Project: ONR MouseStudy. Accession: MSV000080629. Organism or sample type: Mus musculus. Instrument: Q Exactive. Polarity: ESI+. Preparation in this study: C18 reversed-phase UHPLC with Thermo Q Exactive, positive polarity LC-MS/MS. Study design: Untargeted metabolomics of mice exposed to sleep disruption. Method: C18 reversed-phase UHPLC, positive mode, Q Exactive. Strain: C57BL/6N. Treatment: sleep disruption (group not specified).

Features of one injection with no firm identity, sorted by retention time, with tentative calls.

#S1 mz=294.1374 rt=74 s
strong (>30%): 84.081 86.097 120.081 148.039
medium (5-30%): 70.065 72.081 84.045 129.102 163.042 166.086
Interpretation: Tentative formulas, best first: C12H24NO5S+, score 0.82. If right, neutral C12H23NO5S, [M+H]+. If C12H24NO5S+: fragments: 166.086 C9H12NO2+, 163.042 C6H11O3S+, 148.039 C8H6NO2+, 120.081 C8H10N+, 86.097 C5H12N+, 84.081 C5H10N+, 84.045 C4H6NO+, 72.081 C4H10N+, 70.065 C4H8N+.

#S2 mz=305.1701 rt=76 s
strong (>30%): 84.081 [C5H10N+] 100.076 [C5H10NO+] 130.086 [C6H12NO2+] 146.081 [C6H12NO3+]
medium (5-30%): 70.065 [C4H8N+] 72.081 [C4H10N+] 86.097 [C5H12N+] 116.071 [C5H10NO2+] 129.102 [C6H13N2O+] 259.165 [C12H23N2O4+ (CH2O2 lost)]
Interpretation: Likely formula C13H24N2O6 ([M+H]+, ion C13H25N2O6+).

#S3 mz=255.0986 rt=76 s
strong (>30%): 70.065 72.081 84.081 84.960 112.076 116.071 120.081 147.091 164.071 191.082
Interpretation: Neutral losses: CH2O2 + H2O to 191.082. Tentative formulas, best first: C11H15N2O5+, score 0.63. If right, neutral C11H14N2O5, [M+H]+. If C11H15N2O5+: peaks explained: 191.082 C10H11N2O2+, 164.071 C9H10NO2+, 147.091 C9H11N2+, 120.081 C8H10N+, 116.071 C5H10NO2+, 112.076 C6H10NO+, 84.081 C5H10N+, 72.081 C4H10N+, 70.065 C4H8N+.

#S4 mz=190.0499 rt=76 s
strong (>30%): 190.050 [C10H8NO3+ precursor]
medium (5-30%): 162.055 [C9H8NO2+ (CO lost)]
weak (<5%): 69.034 [C4H5O+] 81.070 127.075 128.049 [C9H6N+ (CH2O3 lost)] 149.060 163.058 163.075 173.081
Interpretation: Tentatively Kynurenic acid, O=C(O)c1cc(=O)c2ccccc2[nH]1 (C10H7NO3, [M+H]+). This scan alone may not settle the call.
Ranked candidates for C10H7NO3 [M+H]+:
Kynurenic acid, O=C(O)c1cc(=O)c2ccccc2[nH]1 (52%)
(8-hydroxyquinolin-2-yl) formate, O=COc1ccc2cccc(O)c2n1 (6%)
8-amino-4-hydroxynaphthalene-1,2-dione, Nc1cccc2c1C(=O)C(=O)C=C2O (4%)
not listed (38%)

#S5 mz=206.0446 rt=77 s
strong (>30%): 178.050 [C9H8NO3+ (CO lost)] 206.045 [C10H8NO4+ precursor]
medium (5-30%): 119.086 146.060 147.081 179.054 188.069
weak (<5%): 84.081 105.070 143.086
Interpretation: [M+H]+ of C10H7NO4, probably xanthurenic acid, O=C(O)c1cc(O)c2cccc(O)c2n1.
Ranked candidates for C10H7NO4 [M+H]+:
xanthurenic acid, O=C(O)c1cc(O)c2cccc(O)c2n1 (89%)
not listed (11%)

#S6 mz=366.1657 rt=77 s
strong (>30%): 142.050 [C6H8NO3+]
medium (5-30%): 70.065 [C4H8N+] 84.045 [C4H6NO+] 84.081 [C5H10N+] 86.060 [C4H8NO+] 86.097 [C5H12N+] 114.055 [C5H8NO2+] 170.045 [C7H8NO4+] 320.160 [C16H22N3O4+ (CH2O2 lost)] 366.165 [C17H24N3O6+ precursor]
Interpretation: Tentative composition C17H24N3O6+.

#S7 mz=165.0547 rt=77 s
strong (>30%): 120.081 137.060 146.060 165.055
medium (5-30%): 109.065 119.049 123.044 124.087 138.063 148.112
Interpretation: Neutral losses: CO to 137.060, C2H2O to 123.044.

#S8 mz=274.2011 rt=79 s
strong (>30%): 256.191 [C14H26NO3+ (H2O lost)] 274.201 [C14H28NO4+ precursor]
medium (5-30%): 70.065 [C4H8N+] 72.081 [C4H10N+] 84.081 [C5H10N+] 86.097 [C5H12N+] 129.102 139.982 220.170 [C14H22NO+ (3 H2O lost)] 238.180 [C14H24NO2+ (2 H2O lost)]
Interpretation: Likely formula C14H27NO4 ([M+H]+, ion C14H28NO4+).

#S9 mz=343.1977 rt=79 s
strong (>30%): 70.066 [C4H8N+] 86.097 [C5H12N+] 178.072 [C9H10N2O2+•] 200.140 [C9H18N3O2+]
medium (5-30%): 72.081 [C4H10N+] 84.081 [C5H10N+] 110.071 [C5H8N3+] 116.071 [C5H10NO2+] 155.118 [C8H15N2O+] 156.077 [C6H10N3O2+]
Interpretation: Likely formula C15H26N4O5 ([M+H]+, ion C15H27N4O5+). Class: Carboxylic acids and derivatives. This scan alone may not settle the call.
Ranked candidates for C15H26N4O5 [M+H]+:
Asn-Ile-Pro, CCC(C)C(NC(=O)C(N)CC(N)=O)C(=O)N1CCCC1C(=O)O (11%)
Asn-Leu-Pro, CC(C)CC(NC(=O)C(N)CC(N)=O)C(=O)N1CCCC1C(=O)O (5%)
not listed (84%)

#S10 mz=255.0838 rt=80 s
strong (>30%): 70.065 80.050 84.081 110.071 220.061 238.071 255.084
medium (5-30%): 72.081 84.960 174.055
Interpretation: Fragments with one fitting formula: 84.081 C5H10N+, 80.050 C5H6N+, 72.081 C4H10N+, 70.065 C4H8N+.

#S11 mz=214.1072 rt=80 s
strong (>30%): 70.065 84.081 149.108 151.076 [C9H11O2+ (CH5NO2 lost)] 151.123 155.070 [C8H11O3+ (C2H5NO lost)] 197.111
medium (5-30%): 84.960 86.097 168.102 [C9H14NO2+ (CH2O2 lost)]
Interpretation: Ion formula C10H16NO4+; adduct and structure open.

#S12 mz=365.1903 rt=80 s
strong (>30%): 70.066 [C4H8N+] 72.081 [C4H10N+] 84.081 [C5H10N+] 86.060 [C4H8NO+] 86.097 [C5H12N+] 114.066 132.102 [C6H14NO2+] 136.076 [C8H10NO+] 245.150 [C11H21N2O4+]
medium (5-30%): 203.139 [C9H19N2O3+]
Interpretation: Tentative composition C15H29N2O8+. This ion alone may not settle the call.

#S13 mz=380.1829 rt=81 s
strong (>30%): 72.081 [C4H10N+] 120.081 [C8H10N+] 219.149 [C13H19N2O+]
medium (5-30%): 70.065 [C4H8N+] 74.060 [C3H8NO+] 84.081 [C5H10N+] 86.097 [C5H12N+] 121.084 247.144 [C14H19N2O2+] 281.113 [C13H17N2O5+ (C5H9NO lost)]
Interpretation: [M+H]+ of C18H25N3O6; a weak lead is Val-Phe-Asp, CC(C)C(N)C(=O)NC(Cc1ccccc1)C(=O)NC(CC(=O)O)C(=O)O or something close to it. Class: Polypeptides.
Ranked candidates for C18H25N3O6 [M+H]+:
Val-Phe-Asp, CC(C)C(N)C(=O)NC(Cc1ccccc1)C(=O)NC(CC(=O)O)C(=O)O (62%)
not listed (38%)

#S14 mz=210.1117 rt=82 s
strong (>30%): 96.044 [C5H6NO+] 210.112 [C11H16NO3+ precursor]
medium (5-30%): 69.070 [C5H9+] 70.065 [C4H8N+] 72.081 [C4H10N+] 84.081 [C5H10N+] 164.034 165.102 182.044 193.097
Interpretation: Likely formula C11H15NO3 ([M+H]+, ion C11H16NO3+).

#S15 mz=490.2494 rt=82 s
strong (>30%): 70.065 [C4H8N+] 72.081 [C4H10N+] 84.045 [C4H6NO+] 84.081 [C5H10N+] 86.097 [C5H12N+] 101.071 [C4H9N2O+] 116.071 [C5H10NO2+] 203.102 [C8H15N2O4+] 242.150 [C11H20N3O3+] 243.134 [C11H19N2O4+]
Interpretation: Tentative composition C20H36N5O9+.
